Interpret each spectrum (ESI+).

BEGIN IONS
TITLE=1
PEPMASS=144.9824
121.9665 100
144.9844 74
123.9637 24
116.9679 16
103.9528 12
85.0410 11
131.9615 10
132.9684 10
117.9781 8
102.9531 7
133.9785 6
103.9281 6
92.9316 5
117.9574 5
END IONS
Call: Reads as inorganic or metal-containing ion. RT = 13.3 min

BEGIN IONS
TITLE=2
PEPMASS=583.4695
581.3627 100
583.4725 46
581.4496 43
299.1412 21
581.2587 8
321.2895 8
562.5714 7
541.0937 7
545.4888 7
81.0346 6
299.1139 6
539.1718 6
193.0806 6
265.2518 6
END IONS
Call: Tentative composition C36H64NaO4+. Another ion of the same compound would help confirm this. RT = 13.1 min

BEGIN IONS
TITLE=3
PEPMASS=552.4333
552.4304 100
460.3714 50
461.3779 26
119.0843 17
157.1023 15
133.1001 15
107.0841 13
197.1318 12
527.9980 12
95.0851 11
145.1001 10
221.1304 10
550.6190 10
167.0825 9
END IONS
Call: By mass alone: 95.0851 C7H11+. RT = 13.6 min

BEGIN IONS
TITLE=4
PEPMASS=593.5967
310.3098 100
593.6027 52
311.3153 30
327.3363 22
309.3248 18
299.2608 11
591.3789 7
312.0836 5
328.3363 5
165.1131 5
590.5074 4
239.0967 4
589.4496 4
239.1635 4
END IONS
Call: Tentative formulas, best first: C38H77N2O2+ (34% of fragment height). RT = 12.8 min

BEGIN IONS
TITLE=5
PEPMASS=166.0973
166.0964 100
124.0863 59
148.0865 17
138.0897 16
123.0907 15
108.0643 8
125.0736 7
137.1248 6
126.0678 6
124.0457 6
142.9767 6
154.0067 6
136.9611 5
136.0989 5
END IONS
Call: Tentative composition C8H12N3O+. RT = 12.6 min.
Fragment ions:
- 166.0964 = C8H12N3O+ precursor
- 148.0865 = C8H10N3+ loss of H2O
- 124.0863 = C6H10N3+ loss of C2H2O
- 123.0907 = C7H11N2+ loss of HNCO
Candidates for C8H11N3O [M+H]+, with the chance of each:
- CC(=O)Nc1c(N)cccc1N (in silico), p=7%
- N-(2,4-diaminophenyl)acetamide, CC(=O)Nc1ccc(N)cc1N, p=5%
- not listed, p=88%

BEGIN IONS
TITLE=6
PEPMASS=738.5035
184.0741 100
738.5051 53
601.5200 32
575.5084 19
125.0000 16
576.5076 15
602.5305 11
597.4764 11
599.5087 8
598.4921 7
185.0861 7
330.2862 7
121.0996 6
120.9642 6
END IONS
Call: Tentative composition C39H74NNaO8P+. RT = 13.4 min

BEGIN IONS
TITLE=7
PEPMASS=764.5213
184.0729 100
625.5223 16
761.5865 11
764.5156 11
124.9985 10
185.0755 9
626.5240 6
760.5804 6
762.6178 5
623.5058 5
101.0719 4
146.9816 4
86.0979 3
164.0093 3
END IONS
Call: Tentative composition C43H75NO8P+. Likely class: Glycerophospholipids. RT = 13.5 min.
Fragment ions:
- 764.5156 = C43H75NO8P+ precursor
- 184.0729 = C5H15NO4P+

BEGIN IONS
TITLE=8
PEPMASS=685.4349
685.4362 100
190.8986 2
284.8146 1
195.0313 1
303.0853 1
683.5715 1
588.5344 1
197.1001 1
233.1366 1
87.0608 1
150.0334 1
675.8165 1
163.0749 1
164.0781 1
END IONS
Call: Tentative composition C42H63NaO4P+. Another ion of the same compound would help confirm this. RT = 13.6 min

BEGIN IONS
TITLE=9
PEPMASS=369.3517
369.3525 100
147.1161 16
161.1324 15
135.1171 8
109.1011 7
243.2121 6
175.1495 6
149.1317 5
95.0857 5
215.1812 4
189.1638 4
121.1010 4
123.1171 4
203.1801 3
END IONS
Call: Tentatively Cholesterol, CC(C)CCCC(C)C1CCC2C3CC=C4CC(O)CCC4(C)C3CCC12C (C27H46O, [M+H-H2O]+). RT = 13.1 min.
Fragment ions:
- 369.3525 = C27H45+ precursor
- 203.1801 = C15H23+
- 189.1638 = C14H21+
- 161.1324 = C12H17+
- 149.1317 = C11H17+
- 147.1161 = C11H15+
- 135.1171 = C10H15+
- 123.1171 = C9H15+
- 121.1010 = C9H13+
- 109.1011 = C8H13+
- 95.0857 = C7H11+
Candidates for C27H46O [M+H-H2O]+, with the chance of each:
- Cholesterol, CC(C)CCCC(C)C1CCC2C3CC=C4CC(O)CCC4(C)C3CCC12C, p=61%
- not listed, p=39%

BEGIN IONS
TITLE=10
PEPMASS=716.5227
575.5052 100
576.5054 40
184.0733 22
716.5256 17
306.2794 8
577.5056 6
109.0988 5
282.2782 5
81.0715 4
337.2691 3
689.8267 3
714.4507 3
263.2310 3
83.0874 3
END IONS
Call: Composition C39H75NO8P+; not identified further. RT = 13.2 min

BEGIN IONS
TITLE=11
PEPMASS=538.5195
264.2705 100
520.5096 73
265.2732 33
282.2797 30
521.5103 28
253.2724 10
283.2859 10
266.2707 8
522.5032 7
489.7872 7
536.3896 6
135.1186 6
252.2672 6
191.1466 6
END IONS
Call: Composition C34H68NO3+; not identified further. This scan alone may not settle the call. RT = 13.6 min

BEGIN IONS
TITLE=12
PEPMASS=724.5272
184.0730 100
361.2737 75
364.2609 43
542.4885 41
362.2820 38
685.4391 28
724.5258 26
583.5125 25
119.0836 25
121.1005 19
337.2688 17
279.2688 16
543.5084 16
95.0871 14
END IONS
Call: Tentative composition C41H75NO7P+. RT = 13.4 min.
Fragment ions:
- 724.5258 = C41H75NO7P+ precursor
- 364.2609 = C18H39NO4P+
- 362.2820 = C19H41NO3P+
- 361.2737 = C23H37O3+
- 279.2688 = C19H35O+
- 184.0730 = C5H15NO4P+
- 121.1005 = C9H13+

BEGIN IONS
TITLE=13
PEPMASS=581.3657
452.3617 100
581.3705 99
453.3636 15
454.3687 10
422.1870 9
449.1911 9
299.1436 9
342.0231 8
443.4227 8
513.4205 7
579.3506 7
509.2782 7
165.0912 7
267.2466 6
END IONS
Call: By mass alone: 165.0912 C10H13O2+. RT = 13.4 min

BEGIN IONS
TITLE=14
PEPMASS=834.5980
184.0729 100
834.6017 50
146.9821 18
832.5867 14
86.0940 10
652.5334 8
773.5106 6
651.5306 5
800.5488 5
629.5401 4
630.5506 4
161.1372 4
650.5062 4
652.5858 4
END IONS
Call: Likely the lipid PC 40:6 (C48H84NO8P, [M+H]+). This scan alone may not settle the call. RT = 13.9 min.
Fragment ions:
- 834.6017 = C48H85NO8P+ precursor
- 651.5306 = C36H76O7P+
- 184.0729 = C5H15NO4P+

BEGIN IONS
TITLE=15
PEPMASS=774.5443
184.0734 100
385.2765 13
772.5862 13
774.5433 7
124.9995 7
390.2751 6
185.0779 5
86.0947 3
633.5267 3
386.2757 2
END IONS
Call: Tentative composition C45H77NO7P+. Likely class: Glycerophospholipids. RT = 13.1 min.
Fragment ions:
- 774.5433 = C45H77NO7P+ precursor
- 385.2765 = C28H35N+•
- 184.0734 = C5H15NO4P+
- 124.9995 = C2H6O4P+

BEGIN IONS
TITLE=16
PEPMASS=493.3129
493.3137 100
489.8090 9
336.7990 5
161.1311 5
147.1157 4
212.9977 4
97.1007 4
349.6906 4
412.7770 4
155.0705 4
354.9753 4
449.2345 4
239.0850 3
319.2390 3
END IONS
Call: By mass alone: 155.0705 C8H11O3+, 97.1007 C7H13+. RT = 13.2 min

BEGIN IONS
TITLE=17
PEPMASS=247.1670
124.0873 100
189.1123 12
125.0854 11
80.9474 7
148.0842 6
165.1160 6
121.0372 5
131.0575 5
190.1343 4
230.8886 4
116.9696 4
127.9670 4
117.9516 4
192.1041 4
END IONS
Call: Tentative composition C12H19N6+. This scan alone may not settle the call. RT = 13.3 min.
Fragment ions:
- 124.0873 = C6H10N3+

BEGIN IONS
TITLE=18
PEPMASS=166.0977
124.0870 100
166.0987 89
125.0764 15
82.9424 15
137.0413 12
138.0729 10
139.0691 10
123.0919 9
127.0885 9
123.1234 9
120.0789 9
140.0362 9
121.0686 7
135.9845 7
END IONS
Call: Likely formula C8H11N3O ([M+H]+, ion C8H12N3O+). This scan alone may not settle the call. RT = 13.3 min.
Fragment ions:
- 166.0987 = C8H12N3O+ precursor
- 124.0870 = C6H10N3+ loss of C2H2O
- 123.0919 = C7H11N2+ loss of HNCO

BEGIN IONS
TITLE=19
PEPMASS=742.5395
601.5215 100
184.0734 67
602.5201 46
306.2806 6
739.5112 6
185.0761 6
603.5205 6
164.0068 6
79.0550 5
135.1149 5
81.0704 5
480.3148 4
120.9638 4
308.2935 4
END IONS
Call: Composition C41H77NO8P+; not identified further. RT = 13.7 min

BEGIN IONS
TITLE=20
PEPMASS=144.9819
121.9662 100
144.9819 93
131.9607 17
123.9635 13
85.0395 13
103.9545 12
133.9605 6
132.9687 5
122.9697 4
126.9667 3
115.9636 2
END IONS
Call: Reads as inorganic or metal-containing ion. RT = 13.9 min

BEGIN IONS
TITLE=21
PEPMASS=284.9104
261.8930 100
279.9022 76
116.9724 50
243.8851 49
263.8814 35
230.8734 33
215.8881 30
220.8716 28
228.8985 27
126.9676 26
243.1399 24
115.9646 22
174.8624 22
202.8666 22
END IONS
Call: Reads as inorganic or metal-containing ion. RT = 13.4 min

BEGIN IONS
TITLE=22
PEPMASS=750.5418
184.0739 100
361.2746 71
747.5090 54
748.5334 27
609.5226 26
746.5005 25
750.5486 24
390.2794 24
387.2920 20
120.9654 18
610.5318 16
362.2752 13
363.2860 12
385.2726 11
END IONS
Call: Tentative composition C43H77NO7P+. Likely class: Glycerophospholipids. RT = 13.6 min.
Fragment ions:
- 750.5486 = C43H77NO7P+ precursor
- 610.5318 = C37H73NO3P+
- 609.5226 = C41H69O3+
- 390.2794 = C27H36NO+
- 387.2920 = C28H37N+•
- 385.2726 = C25H37O3+
- 184.0739 = C5H15NO4P+

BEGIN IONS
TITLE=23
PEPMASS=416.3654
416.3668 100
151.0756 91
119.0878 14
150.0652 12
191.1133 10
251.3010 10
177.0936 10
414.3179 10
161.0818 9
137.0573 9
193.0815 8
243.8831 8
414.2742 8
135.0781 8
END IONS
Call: By mass alone: 161.0818 C8H9N4+, 151.0756 C9H11O2+. RT = 13.0 min

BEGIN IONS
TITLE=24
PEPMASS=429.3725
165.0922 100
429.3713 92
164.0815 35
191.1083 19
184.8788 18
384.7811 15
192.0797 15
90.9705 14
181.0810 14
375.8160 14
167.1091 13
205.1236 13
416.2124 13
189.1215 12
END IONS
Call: Tentative composition C29H49O2+. RT = 13.9 min

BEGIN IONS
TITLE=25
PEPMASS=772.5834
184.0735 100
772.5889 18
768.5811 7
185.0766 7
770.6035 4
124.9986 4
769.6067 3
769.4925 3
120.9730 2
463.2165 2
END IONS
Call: Tentative composition C43H83NO8P+. This scan alone may not settle the call. RT = 13.9 min.
Fragment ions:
- 772.5889 = C43H83NO8P+ precursor
- 184.0735 = C5H15NO4P+

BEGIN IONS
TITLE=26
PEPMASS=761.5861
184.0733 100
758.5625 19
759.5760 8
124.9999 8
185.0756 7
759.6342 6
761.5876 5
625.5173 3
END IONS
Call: Tentatively the lipid PC 34:1 (C42H82NO8P, [M+H]+). What was isolated is the M+1 isotope of that ion. RT = 13.4 min

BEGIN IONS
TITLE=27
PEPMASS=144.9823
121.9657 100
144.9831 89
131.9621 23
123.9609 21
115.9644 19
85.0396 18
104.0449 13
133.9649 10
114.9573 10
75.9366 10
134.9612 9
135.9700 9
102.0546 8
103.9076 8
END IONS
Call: Reads as inorganic or metal-containing ion. RT = 12.7 min

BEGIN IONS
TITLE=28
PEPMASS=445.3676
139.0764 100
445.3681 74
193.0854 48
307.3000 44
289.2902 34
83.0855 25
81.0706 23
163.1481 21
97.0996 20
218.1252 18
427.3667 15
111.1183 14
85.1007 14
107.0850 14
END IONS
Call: Tentative composition C29H49O3+. RT = 12.7 min

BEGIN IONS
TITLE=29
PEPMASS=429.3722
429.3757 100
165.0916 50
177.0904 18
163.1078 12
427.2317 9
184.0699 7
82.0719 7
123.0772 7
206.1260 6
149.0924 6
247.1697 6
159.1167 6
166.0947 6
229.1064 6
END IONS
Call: By mass alone: 163.1078 C6H15N2O3+, 159.1167 C12H15+. RT = 13.3 min

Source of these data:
Organism or sample type: Homo sapiens
Acquired on: maXis 4G
Preparation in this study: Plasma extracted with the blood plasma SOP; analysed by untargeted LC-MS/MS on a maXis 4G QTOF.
Material: blood plasma
Clinical group: liver cirrhosis
Title: Nobel twin study blood plasma
Repository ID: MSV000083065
